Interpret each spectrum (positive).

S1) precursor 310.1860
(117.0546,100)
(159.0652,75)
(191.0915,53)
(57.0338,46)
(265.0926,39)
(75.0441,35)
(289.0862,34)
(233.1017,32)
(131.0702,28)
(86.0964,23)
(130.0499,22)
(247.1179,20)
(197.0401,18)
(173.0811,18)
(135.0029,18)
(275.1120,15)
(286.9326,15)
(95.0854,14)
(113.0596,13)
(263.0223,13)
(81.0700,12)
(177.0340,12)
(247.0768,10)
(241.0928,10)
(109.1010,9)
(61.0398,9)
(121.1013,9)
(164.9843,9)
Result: Tentative composition C13H28NO7+. The call may need more than this one scan. Confidence 0.65. Retention 146 s.
Annotated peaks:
- m/z 57.0338 C3H5O+
- m/z 75.0441 C3H7O2+
- m/z 81.0700 C6H9+
- m/z 95.0854 C7H11+
- m/z 109.1010 C8H13+
- m/z 113.0596 C6H9O2+
- m/z 117.0546 C5H9O3+
- m/z 121.1013 C9H13+
- m/z 131.0702 C6H11O3+
- m/z 159.0652 C7H11O4+
- m/z 191.0915 C8H15O5+
- m/z 233.1017 C10H17O6+
- m/z 247.1179 C11H19O6+

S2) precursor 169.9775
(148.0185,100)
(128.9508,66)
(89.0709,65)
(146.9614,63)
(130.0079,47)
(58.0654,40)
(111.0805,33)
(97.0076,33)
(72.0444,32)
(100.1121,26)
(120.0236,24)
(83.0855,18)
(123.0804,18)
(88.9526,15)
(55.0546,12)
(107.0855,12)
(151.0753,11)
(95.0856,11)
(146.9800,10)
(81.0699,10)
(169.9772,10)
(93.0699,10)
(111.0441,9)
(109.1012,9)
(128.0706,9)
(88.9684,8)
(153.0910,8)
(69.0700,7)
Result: Unknown. Retention 168 s.

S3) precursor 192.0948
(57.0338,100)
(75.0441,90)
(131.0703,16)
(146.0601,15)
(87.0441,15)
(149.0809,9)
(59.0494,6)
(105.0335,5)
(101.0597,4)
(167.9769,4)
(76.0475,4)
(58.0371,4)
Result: Likely formula C8H14O5 ([M+H]+, ion C8H15O5+). The selected precursor is its M+1 isotope peak. Confidence 0.83. Retention 137 s.

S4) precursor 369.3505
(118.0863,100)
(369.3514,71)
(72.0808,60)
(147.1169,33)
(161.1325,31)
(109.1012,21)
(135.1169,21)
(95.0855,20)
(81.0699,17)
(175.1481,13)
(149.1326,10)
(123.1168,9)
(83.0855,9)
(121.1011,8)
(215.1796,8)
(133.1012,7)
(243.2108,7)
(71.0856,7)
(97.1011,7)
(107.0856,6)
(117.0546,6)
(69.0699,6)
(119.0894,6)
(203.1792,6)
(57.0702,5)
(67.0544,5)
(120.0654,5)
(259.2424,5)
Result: Ion formula C27H45+; adduct and structure open. Class: Steroids and steroid derivatives. Confidence 1.00. Retention 142 s.
Annotated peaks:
- m/z 57.0702 C4H9+
- m/z 67.0544 C5H7+
- m/z 69.0699 C5H9+
- m/z 71.0856 C5H11+
- m/z 81.0699 C6H9+
- m/z 83.0855 C6H11+
- m/z 95.0855 C7H11+
- m/z 97.1011 C7H13+
- m/z 107.0856 C8H11+
- m/z 109.1012 C8H13+
- m/z 121.1011 C9H13+
- m/z 123.1168 C9H15+
- m/z 133.1012 C10H13+
- m/z 135.1169 C10H15+
- m/z 147.1169 C11H15+
- m/z 149.1326 C11H17+
- m/z 161.1325 C12H17+
- m/z 175.1481 C13H19+
- m/z 203.1792 C15H23+
- m/z 215.1796 C16H23+
- m/z 243.2108 C18H27+
- m/z 259.2424 C19H31+
- m/z 369.3514 C27H45+ precursor

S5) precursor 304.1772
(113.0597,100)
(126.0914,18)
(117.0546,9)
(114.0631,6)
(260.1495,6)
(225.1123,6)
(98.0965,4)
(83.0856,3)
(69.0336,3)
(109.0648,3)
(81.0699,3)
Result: Fragments with one fitting formula: 126.0914 C7H12NO+, 117.0546 C5H9O3+, 113.0597 C6H9O2+. Retention 179 s.

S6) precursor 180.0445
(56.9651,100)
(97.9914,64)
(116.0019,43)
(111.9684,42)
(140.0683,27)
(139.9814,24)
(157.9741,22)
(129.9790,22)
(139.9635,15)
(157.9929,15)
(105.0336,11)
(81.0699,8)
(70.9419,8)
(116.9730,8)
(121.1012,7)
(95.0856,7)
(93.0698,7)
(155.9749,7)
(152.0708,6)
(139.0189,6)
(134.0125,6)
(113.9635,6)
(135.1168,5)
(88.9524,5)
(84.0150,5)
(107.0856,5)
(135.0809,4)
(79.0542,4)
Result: Probably not a sample metabolite as such: calcium adduct ion, CaC6H10N3O+. Confidence 0.52. Retention 160 s.

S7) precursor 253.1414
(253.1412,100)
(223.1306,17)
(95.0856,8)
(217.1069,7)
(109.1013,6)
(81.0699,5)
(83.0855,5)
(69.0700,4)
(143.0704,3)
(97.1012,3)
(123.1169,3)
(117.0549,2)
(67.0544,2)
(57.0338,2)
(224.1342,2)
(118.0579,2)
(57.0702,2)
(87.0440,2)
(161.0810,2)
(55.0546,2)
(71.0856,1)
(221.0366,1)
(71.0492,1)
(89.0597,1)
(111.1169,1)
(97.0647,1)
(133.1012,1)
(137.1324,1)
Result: Tentative composition C12H22NaO4+. The call may need more than this one scan. Confidence 0.65. Retention 160 s.
Annotated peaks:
- m/z 55.0546 C4H7+
- m/z 57.0338 C3H5O+
- m/z 57.0702 C4H9+
- m/z 67.0544 C5H7+
- m/z 69.0700 C5H9+
- m/z 71.0492 C4H7O+
- m/z 71.0856 C5H11+
- m/z 81.0699 C6H9+
- m/z 83.0855 C6H11+
- m/z 87.0440 C4H7O2+
- m/z 89.0597 C4H9O2+
- m/z 95.0856 C7H11+
- m/z 97.0647 C6H9O+
- m/z 97.1012 C7H13+
- m/z 109.1013 C8H13+
- m/z 111.1169 C8H15+
- m/z 117.0549 C5H9O3+
- m/z 123.1169 C9H15+
- m/z 133.1012 C10H13+
- m/z 137.1324 C10H17+
- m/z 143.0704 C7H11O3+
- m/z 161.0810 C7H13O4+
- m/z 223.1306 C11H20NaO3+
- m/z 253.1412 C12H22NaO4+ precursor

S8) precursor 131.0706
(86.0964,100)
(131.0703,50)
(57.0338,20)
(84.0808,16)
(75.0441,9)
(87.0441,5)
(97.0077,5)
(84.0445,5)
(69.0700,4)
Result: Fragments with one fitting formula: 87.0441 C4H7O2+, 75.0441 C3H7O2+, 57.0338 C3H5O+. Retention 141 s.

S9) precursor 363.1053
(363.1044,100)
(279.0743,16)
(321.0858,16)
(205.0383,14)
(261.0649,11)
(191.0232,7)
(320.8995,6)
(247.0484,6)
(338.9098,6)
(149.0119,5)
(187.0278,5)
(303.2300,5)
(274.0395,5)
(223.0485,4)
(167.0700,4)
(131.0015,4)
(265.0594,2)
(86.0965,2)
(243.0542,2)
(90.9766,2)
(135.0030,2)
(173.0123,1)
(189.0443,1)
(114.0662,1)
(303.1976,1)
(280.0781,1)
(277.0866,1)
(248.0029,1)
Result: Fragments with one fitting formula: 114.0662 C4H8N3O+, 86.0965 C5H12N+. Retention 153 s.

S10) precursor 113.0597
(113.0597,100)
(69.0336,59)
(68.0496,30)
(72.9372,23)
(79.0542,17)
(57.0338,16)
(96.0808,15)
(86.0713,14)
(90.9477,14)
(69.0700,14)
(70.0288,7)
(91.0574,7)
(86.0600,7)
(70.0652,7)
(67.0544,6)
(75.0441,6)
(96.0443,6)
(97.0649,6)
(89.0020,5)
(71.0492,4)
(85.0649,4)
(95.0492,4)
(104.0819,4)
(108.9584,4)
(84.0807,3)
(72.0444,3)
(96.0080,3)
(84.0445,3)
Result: Precursor loses CO2 to 69.0700, CH2O2 to 67.0544. Fragments with one fitting formula: 97.0649 C6H9O+, 95.0492 C6H7O+, 85.0649 C5H9O+, 84.0445 C4H6NO+, 79.0542 C6H7+, 72.0444 C3H6NO+, 71.0492 C4H7O+, 70.0288 C3H4NO+, 69.0700 C5H9+, 69.0336 C4H5O+, 68.0496 C4H6N+, 67.0544 C5H7+, 57.0338 C3H5O+. Retention 142 s.

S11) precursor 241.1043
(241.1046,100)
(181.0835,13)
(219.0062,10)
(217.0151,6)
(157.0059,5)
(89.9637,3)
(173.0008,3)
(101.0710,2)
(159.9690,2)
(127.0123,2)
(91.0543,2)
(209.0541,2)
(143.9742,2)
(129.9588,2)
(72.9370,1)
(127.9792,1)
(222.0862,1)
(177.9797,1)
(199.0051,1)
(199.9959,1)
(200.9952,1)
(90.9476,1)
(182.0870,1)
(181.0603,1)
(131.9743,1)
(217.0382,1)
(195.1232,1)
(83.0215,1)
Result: Precursor loses C2H4O2 to 181.0835. Fragments with one fitting formula: 101.0710 C4H9N2O+, 91.0543 C7H7+. Retention 150 s.

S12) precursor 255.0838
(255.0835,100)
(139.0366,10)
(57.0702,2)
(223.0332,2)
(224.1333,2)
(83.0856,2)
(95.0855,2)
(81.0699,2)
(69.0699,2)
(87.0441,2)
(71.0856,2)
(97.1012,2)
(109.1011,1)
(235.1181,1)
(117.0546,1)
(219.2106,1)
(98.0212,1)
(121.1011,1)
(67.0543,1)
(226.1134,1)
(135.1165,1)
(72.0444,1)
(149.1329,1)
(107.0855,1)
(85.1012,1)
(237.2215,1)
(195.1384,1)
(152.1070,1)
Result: Fragments with one fitting formula: 117.0546 C5H9O3+, 97.1012 C7H13+, 95.0855 C7H11+, 87.0441 C4H7O2+, 85.1012 C6H13+, 83.0856 C6H11+, 81.0699 C6H9+, 72.0444 C3H6NO+, 71.0856 C5H11+, 69.0699 C5H9+, 67.0543 C5H7+, 57.0702 C4H9+. Retention 158 s.

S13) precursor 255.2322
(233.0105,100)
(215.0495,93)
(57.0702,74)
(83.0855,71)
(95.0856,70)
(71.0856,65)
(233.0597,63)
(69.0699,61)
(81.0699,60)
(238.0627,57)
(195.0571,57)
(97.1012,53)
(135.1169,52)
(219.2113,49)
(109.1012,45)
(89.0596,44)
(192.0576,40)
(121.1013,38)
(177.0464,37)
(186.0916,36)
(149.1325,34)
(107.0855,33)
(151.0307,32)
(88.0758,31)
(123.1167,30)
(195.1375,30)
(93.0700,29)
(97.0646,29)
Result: Ion formula C16H31O2+; adduct and structure open. Confidence 0.99. Retention 153 s.
Annotated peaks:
- m/z 57.0702 C4H9+
- m/z 69.0699 C5H9+
- m/z 71.0856 C5H11+
- m/z 81.0699 C6H9+
- m/z 83.0855 C6H11+
- m/z 93.0700 C7H9+
- m/z 95.0856 C7H11+
- m/z 97.0646 C6H9O+
- m/z 97.1012 C7H13+
- m/z 107.0855 C8H11+
- m/z 109.1012 C8H13+
- m/z 121.1013 C9H13+
- m/z 123.1167 C9H15+
- m/z 135.1169 C10H15+
- m/z 219.2113 C16H27+

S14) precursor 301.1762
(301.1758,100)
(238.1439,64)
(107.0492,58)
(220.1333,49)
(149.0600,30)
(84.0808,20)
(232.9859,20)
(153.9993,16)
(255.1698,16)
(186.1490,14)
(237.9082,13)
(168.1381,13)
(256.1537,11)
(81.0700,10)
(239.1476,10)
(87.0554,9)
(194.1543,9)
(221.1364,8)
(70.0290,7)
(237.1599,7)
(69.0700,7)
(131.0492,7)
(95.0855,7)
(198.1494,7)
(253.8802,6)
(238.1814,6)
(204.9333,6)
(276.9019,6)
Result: Tentative composition C14H25N2O5+. Confidence 0.54. Retention 175 s.
Annotated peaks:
- m/z 69.0700 C5H9+
- m/z 70.0290 C3H4NO+
- m/z 81.0700 C6H9+
- m/z 84.0808 C5H10N+
- m/z 87.0554 C3H7N2O+
- m/z 95.0855 C7H11+
- m/z 107.0492 C7H7O+
- m/z 131.0492 C9H7O+
- m/z 149.0600 C9H9O2+
- m/z 168.1381 C10H18NO+
- m/z 186.1490 C10H20NO2+
- m/z 194.1543 C12H20NO+
- m/z 198.1494 C11H20NO2+
- m/z 220.1333 C13H18NO2+
- m/z 237.1599 C13H21N2O2+
- m/z 238.1439 C13H20NO3+
- m/z 255.1698 C13H23N2O3+
- m/z 256.1537 C13H22NO4+
- m/z 301.1758 C14H25N2O5+ precursor

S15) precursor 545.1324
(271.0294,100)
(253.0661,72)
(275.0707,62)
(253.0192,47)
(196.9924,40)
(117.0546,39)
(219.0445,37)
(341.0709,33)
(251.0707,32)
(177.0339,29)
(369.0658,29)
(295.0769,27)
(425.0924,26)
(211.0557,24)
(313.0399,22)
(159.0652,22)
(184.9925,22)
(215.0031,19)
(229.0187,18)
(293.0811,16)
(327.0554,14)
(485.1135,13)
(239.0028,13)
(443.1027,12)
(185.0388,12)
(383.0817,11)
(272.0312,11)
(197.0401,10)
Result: Fragments with one fitting formula: 159.0652 C7H11O4+, 117.0546 C5H9O3+. Retention 142 s.

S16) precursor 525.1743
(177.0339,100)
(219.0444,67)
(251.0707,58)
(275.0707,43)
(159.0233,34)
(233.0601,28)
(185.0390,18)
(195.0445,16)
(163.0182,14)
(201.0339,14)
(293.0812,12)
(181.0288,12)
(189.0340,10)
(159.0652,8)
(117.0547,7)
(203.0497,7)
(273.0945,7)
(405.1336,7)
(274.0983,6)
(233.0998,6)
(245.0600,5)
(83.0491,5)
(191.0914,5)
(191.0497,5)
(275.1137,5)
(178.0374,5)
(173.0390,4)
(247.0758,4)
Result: Fragments with one fitting formula: 159.0652 C7H11O4+, 117.0547 C5H9O3+, 83.0491 C5H7O+. Formula candidates: C28H29O10+ 0.44; C20H33N2O12S+ 0.08. Retention 142 s.

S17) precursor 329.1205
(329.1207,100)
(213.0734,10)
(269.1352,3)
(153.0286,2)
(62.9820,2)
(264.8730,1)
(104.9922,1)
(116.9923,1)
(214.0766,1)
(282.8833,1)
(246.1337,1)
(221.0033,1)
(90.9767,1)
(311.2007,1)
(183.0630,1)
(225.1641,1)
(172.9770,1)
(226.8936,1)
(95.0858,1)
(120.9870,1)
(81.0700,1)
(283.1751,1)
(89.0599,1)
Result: Fragments with one fitting formula: 95.0858 C7H11+, 89.0599 C4H9O2+, 81.0700 C6H9+. Formula candidates: C19H21O3S+ 0.09. Retention 180 s.

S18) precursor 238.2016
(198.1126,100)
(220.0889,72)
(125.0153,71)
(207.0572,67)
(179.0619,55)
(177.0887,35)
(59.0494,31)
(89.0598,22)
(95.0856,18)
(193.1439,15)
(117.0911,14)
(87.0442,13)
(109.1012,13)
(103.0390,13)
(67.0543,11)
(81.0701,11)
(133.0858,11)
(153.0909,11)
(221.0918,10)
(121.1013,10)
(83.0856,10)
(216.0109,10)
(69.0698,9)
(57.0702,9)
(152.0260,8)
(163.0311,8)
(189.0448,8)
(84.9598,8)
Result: Precursor loses C2H7N to 193.1439. Retention 165 s.

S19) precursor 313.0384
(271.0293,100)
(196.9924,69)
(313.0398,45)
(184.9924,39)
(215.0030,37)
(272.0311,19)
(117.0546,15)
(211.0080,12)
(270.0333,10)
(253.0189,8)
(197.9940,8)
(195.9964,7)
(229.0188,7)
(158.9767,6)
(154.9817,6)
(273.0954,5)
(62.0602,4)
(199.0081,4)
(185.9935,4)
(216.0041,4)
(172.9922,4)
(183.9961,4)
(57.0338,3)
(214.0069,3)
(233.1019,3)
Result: Probably not a sample metabolite as such: iron adduct ion, FeC9H21O6S+. Confidence 0.68. Retention 140 s.

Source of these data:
Species: Baboon
MS platform: Q Exactive
Study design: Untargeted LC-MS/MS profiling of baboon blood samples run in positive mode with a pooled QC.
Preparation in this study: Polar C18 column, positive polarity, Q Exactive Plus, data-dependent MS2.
Material: blood
Method: Polar C18, positive polarity, Q Exactive Plus, ddMS2
Study: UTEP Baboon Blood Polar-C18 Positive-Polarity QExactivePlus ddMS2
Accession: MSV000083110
